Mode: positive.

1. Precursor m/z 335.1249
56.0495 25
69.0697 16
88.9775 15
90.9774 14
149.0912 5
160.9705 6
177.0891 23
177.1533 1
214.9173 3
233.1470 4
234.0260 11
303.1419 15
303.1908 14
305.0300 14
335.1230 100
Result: Small ions: 149.0912 C5H13N2O3+, 69.0697 C5H9+, 56.0495 C3H6N+.

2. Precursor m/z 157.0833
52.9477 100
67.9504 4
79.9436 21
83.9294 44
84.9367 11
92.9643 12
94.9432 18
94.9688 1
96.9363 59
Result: Reads as inorganic or metal-containing ion.

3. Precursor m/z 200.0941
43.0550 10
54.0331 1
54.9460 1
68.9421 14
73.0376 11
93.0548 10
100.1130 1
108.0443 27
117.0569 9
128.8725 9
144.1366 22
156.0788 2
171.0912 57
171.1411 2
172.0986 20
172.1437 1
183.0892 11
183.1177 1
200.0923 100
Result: Precursor loses CO to 172.0986. Small ions: 171.0912 C11H11N2+, 93.0548 C3H9O3+, 43.0550 C3H7+.

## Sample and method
Organism: Homo sapiens
MS platform: 6545 Q-TOF LC/MS
Study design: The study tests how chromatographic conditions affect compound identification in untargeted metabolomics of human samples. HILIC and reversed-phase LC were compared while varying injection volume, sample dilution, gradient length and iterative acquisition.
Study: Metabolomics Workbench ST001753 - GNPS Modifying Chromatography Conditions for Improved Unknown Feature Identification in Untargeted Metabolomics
